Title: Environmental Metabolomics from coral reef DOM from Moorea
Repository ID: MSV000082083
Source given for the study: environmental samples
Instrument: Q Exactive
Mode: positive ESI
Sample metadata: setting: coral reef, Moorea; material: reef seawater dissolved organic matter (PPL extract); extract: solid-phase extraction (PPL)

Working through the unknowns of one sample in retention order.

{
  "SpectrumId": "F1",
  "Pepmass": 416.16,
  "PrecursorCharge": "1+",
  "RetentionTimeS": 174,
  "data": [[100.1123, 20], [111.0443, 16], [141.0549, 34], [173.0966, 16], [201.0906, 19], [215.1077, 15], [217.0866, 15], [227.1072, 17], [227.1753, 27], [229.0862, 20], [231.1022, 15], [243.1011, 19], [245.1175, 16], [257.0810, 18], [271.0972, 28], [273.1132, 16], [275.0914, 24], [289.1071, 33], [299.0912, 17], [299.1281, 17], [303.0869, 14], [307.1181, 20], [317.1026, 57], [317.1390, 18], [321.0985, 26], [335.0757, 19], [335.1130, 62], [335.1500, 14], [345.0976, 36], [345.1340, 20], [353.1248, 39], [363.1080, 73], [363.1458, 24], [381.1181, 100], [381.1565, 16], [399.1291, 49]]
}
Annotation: Low-mass fragments fit 141.0549 C7H9O3+, 111.0443 C6H7O2+, 100.1123 C6H14N+. No confident formula. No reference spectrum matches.

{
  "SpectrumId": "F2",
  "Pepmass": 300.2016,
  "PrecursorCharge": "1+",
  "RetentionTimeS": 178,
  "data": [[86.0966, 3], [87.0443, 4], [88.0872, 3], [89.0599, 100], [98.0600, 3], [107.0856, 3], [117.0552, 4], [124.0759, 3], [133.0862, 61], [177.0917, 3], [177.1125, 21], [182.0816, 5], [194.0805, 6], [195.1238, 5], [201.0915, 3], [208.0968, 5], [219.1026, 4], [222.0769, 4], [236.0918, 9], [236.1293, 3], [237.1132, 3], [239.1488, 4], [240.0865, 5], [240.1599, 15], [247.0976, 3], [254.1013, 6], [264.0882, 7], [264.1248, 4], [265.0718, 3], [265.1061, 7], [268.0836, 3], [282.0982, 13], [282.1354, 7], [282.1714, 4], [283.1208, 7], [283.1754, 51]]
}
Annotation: Low-mass fragments fit 89.0599 C4H9O2+. Often a marker: 89.0599 (polyethylene glycol unit); isomers are possible. No confident formula. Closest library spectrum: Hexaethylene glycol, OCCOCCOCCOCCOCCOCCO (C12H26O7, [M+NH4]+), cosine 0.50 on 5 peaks; too weak to name it.

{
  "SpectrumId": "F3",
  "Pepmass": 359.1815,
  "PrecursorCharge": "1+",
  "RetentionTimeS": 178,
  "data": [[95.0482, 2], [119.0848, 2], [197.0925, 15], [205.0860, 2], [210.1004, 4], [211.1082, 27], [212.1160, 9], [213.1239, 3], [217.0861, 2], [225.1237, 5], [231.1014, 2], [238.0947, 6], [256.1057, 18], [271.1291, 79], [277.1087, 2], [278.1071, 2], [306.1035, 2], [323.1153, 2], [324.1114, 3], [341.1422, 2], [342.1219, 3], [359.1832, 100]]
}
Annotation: No confident formula. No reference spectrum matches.

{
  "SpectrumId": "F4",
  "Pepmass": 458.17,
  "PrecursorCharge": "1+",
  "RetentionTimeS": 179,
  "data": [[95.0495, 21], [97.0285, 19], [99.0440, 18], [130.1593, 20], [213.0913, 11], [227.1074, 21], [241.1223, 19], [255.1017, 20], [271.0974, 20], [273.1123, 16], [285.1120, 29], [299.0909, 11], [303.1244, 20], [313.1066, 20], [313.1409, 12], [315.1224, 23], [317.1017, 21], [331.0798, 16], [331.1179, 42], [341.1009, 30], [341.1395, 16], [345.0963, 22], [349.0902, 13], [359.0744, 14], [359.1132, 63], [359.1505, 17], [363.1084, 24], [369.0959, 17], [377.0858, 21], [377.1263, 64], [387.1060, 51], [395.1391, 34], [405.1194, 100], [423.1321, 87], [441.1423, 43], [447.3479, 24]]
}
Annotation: Low-mass fragments fit 130.1593 C8H20N+, 99.0440 C5H7O2+, 97.0285 C5H5O2+, 95.0495 C6H7O+. No confident formula. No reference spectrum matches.

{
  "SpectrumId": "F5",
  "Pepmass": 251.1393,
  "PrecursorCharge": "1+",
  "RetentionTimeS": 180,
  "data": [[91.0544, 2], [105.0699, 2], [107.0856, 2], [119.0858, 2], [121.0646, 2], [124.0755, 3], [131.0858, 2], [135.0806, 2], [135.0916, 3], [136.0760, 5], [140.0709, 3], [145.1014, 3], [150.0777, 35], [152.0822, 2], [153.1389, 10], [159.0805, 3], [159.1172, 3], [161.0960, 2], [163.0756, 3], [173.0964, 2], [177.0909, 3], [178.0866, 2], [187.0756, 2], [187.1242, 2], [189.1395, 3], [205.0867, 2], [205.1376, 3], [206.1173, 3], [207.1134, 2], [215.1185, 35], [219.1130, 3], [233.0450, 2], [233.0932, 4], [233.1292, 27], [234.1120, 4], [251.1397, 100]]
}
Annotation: Low-mass fragments fit 159.1172 C12H15+, 153.1389 C9H17N2+, 145.1014 C11H13+, 140.0709 C7H10NO2+, 136.0760 C8H10NO+, 135.0916 C8H11N2+, 131.0858 C10H11+, 119.0858 C9H11+, 107.0856 C8H11+, 105.0699 C8H9+. No confident formula. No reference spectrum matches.

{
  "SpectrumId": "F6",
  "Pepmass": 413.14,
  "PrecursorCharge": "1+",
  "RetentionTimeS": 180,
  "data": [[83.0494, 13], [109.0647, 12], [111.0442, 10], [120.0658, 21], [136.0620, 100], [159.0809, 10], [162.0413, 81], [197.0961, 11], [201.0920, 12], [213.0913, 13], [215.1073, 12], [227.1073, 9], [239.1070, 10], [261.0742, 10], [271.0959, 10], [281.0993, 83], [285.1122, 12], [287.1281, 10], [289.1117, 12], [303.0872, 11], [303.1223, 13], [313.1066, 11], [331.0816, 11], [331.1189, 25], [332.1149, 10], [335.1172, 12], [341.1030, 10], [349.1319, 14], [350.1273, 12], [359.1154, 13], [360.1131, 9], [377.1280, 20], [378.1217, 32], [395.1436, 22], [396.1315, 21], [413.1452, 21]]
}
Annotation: Low-mass fragments fit 162.0413 C6H4N5O+, 136.0620 C5H6N5+, 120.0658 C4H10NO3+, 111.0442 C6H7O2+, 83.0494 C5H7O+. Often a marker: 136.0620 (protonated adenine); isomers are possible. No confident formula. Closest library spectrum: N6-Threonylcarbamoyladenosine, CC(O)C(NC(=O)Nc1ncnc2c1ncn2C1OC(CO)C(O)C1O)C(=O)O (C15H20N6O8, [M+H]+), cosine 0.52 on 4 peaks; too weak to name it.

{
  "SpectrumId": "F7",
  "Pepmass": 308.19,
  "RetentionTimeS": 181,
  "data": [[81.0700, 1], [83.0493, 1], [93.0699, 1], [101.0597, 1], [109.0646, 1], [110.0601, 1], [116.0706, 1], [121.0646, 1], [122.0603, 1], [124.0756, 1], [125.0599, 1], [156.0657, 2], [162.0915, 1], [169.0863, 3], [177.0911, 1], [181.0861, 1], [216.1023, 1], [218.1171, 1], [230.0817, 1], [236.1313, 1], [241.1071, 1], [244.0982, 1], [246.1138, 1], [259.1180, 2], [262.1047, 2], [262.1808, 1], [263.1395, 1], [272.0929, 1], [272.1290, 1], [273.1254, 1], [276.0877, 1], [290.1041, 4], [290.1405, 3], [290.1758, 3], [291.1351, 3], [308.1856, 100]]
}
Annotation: Low-mass fragments fit 116.0706 C5H10NO2+, 101.0597 C5H9O2+, 93.0699 C7H9+, 83.0493 C5H7O+, 81.0700 C6H9+. No confident formula. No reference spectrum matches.

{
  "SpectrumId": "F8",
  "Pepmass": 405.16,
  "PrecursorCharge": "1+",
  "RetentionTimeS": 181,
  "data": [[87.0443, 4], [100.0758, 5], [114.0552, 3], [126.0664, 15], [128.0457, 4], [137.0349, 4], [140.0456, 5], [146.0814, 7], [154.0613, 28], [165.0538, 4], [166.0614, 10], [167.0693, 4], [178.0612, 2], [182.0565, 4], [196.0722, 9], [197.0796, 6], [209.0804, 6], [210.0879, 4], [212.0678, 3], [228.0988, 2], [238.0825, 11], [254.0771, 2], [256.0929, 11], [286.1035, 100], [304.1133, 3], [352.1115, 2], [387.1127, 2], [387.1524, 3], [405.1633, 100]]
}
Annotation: Low-mass fragments fit 154.0613 C6H8N3O2+, 146.0814 C6H12NO3+, 126.0664 C5H8N3O+, 100.0758 C5H10NO+. No confident formula. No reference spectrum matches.

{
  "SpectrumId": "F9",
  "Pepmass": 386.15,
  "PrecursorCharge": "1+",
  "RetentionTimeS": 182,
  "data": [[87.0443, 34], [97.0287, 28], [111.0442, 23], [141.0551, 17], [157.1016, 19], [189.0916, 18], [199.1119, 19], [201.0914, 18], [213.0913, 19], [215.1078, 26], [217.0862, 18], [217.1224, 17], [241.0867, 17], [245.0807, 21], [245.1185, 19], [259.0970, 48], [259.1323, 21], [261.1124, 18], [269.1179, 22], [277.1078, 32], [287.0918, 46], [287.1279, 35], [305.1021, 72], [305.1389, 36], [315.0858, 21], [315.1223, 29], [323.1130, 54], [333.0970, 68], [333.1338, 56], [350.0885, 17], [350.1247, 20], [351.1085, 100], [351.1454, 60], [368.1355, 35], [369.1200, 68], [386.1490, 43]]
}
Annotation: Probably not a sample metabolite as such: calcium adduct ion, CaC16H28NO7+. (p = 0.64)

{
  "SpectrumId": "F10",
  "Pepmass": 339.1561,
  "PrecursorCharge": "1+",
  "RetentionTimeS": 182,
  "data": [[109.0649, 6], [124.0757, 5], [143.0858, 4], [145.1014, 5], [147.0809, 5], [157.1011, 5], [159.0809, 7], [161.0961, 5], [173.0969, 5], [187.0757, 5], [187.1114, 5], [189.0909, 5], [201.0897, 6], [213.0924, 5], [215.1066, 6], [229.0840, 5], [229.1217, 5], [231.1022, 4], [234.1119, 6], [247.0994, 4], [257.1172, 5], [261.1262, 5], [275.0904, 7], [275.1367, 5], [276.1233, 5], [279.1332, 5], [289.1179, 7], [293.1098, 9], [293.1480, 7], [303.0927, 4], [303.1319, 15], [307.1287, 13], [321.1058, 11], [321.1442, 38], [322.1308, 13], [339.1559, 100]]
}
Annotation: Low-mass fragments fit 157.1011 C12H13+, 145.1014 C11H13+, 143.0858 C11H11+, 124.0757 C7H10NO+, 109.0649 C7H9O+. No confident formula. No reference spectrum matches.

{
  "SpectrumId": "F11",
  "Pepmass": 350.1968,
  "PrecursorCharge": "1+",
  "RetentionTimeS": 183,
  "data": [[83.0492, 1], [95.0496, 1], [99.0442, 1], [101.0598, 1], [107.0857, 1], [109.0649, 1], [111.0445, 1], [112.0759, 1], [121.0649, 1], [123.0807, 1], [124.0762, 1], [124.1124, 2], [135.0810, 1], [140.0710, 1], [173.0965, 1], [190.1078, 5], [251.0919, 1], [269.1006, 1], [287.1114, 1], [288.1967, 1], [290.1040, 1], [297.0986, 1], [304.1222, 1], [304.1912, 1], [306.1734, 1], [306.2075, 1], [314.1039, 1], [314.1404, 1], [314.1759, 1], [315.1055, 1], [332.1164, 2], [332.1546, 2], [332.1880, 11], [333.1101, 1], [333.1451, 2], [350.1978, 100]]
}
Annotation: Low-mass fragments fit 140.0710 C7H10NO2+, 135.0810 C9H11O+, 124.1124 C8H14N+, 124.0762 C7H10NO+, 123.0807 C8H11O+, 121.0649 C8H9O+, 112.0759 C6H10NO+, 111.0445 C6H7O2+, 109.0649 C7H9O+, 107.0857 C8H11+, 101.0598 C5H9O2+, 99.0442 C5H7O2+, 95.0496 C6H7O+, 83.0492 C5H7O+. No confident formula. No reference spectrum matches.

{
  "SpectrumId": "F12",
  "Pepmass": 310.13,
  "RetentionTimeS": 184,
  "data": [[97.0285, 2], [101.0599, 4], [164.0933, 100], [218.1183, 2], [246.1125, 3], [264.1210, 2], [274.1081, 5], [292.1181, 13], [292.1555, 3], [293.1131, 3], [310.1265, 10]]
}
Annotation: Low-mass fragments fit 164.0933 C7H10N5+. No confident formula. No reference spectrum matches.

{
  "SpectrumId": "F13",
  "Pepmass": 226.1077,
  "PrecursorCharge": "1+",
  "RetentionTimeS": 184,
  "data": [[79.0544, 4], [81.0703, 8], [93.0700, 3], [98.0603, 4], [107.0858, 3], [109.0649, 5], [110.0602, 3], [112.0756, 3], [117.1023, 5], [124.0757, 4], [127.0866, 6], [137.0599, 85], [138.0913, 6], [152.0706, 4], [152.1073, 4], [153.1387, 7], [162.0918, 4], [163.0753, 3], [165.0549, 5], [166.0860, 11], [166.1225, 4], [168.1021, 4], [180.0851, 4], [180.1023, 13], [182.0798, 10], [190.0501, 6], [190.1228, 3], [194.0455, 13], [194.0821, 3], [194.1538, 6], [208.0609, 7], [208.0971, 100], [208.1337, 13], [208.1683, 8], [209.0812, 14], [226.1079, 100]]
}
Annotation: Low-mass fragments fit 117.1023 C5H13N2O+, 109.0649 C7H9O+, 81.0703 C6H9+. No confident formula. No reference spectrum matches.

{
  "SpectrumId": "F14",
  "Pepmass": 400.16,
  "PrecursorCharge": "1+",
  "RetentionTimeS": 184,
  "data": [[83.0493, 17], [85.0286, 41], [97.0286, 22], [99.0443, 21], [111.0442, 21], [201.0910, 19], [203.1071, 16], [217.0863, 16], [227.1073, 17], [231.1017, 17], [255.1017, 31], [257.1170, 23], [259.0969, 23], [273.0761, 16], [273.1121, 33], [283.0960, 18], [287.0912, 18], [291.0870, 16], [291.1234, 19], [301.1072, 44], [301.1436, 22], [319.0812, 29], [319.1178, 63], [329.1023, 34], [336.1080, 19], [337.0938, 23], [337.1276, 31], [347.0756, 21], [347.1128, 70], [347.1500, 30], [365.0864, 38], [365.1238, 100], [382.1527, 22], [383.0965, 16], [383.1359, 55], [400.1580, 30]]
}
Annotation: Low-mass fragments fit 111.0442 C6H7O2+, 99.0443 C5H7O2+, 97.0286 C5H5O2+, 85.0286 C4H5O2+, 83.0493 C5H7O+. No confident formula. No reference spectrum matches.

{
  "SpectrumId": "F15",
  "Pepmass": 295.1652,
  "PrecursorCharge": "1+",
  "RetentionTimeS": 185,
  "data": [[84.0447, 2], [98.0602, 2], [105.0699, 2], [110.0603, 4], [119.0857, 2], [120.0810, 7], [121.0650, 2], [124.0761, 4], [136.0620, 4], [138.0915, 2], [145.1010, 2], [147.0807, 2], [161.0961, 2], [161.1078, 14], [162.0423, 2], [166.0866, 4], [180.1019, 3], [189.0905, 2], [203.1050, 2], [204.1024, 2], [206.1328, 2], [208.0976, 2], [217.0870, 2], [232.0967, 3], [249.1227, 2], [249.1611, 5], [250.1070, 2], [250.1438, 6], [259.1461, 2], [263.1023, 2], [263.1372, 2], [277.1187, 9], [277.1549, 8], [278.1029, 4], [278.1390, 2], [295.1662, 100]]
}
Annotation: Low-mass fragments fit 161.1078 C10H13N2+, 145.1010 C11H13+, 138.0915 C8H12NO+, 136.0620 C5H6N5+, 124.0761 C7H10NO+, 121.0650 C8H9O+, 120.0810 C8H10N+, 119.0857 C9H11+, 110.0603 C6H8NO+, 105.0699 C8H9+, 98.0602 C5H8NO+, 84.0447 C4H6NO+. Often a marker: 136.0620 (protonated adenine), 120.0810 (phenylalanine immonium); isomers are possible. No confident formula. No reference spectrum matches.
